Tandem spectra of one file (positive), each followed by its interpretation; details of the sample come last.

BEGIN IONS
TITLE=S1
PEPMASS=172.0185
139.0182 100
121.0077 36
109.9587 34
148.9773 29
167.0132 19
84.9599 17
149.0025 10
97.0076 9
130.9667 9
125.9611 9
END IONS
Reads as calcium adduct ion (CaC7H6N3+). Retention 0.6 min.

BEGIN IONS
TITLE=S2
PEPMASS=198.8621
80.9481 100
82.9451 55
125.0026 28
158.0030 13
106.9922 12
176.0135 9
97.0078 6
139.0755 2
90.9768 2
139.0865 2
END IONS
Likely inorganic or metal-containing ion. This scan alone may not settle the call. Retention 0.7 min.

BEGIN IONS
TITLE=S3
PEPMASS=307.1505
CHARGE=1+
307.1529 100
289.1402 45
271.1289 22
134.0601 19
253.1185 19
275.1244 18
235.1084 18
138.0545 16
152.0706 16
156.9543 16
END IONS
Precursor loses H2O to 289.1402, CH4O to 275.1244, 2 H2O to 271.1289, 3 H2O to 253.1185. Formula candidates: C12H23N2O7+ (score 0.55, explains 69%). If right, neutral C12H22N2O7, [M+H]+. Under C12H23N2O7+: fragments: 289.1402 C12H21N2O6+, 271.1289 C12H19N2O5+, 134.0601 C8H8NO+. Retention 0.7 min.

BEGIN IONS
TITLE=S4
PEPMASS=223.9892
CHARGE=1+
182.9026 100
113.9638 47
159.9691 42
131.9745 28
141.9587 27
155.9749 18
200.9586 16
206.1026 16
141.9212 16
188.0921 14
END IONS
Likely inorganic or metal-containing ion. Retention 0.6 min.

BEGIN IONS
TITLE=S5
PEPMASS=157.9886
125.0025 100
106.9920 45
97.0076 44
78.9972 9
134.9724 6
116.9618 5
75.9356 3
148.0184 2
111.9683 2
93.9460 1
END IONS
Reads as calcium adduct ion (CaC5H5NONa+). Retention 0.6 min.

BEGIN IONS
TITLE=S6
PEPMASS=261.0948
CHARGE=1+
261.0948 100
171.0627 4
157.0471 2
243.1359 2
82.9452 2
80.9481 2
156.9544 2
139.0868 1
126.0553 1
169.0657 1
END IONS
Low-mass fragments fit 139.0868 C7H11N2O+, 126.0553 C6H8NO2+. Retention 0.7 min.

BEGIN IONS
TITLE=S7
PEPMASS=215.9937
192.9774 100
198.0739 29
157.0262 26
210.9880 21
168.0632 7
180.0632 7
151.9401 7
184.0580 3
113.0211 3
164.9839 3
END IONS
Likely inorganic or metal-containing ion. This scan alone may not settle the call. Retention 0.6 min.

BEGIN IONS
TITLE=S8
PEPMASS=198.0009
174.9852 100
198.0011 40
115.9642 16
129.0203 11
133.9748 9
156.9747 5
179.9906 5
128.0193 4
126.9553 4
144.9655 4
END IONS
Likely inorganic or metal-containing ion. Retention 0.6 min.

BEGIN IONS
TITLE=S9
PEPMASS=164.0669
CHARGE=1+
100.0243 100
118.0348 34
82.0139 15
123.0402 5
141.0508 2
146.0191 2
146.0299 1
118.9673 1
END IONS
Reads as magnesium adduct ion (MgC6H10N3O+). Retention 0.6 min.

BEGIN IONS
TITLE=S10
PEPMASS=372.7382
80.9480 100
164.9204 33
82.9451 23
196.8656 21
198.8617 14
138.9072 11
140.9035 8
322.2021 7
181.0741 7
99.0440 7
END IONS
Likely inorganic or metal-containing ion. Retention 0.7 min.

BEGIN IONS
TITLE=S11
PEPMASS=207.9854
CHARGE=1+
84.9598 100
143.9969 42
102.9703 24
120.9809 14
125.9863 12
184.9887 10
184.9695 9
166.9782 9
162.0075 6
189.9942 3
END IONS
Likely inorganic or metal-containing ion. Retention 0.6 min.

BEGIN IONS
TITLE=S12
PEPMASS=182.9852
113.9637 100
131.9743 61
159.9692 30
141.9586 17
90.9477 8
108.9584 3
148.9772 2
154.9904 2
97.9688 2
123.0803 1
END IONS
Likely inorganic or metal-containing ion. Retention 0.5 min.

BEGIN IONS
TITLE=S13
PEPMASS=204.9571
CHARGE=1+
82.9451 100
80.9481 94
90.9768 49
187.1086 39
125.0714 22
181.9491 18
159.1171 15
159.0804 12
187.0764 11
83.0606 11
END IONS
Likely inorganic or metal-containing ion. This scan alone may not settle the call. Retention 0.6 min.

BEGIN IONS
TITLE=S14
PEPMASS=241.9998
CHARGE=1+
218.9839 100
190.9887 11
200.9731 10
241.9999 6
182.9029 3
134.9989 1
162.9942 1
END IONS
Likely inorganic or metal-containing ion. Retention 0.6 min.

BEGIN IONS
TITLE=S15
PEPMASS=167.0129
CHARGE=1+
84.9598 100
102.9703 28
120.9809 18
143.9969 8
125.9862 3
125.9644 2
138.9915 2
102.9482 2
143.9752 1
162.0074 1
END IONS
Likely inorganic or metal-containing ion. Retention 0.5 min.

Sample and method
Source given for the study: environmental samples
MS platform: Q Exactive
Sample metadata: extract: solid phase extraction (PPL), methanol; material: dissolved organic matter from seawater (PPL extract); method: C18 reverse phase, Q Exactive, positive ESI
Data set: Lab ETNP 2017 and 2018
Keywords: DOM, marine metabolomes
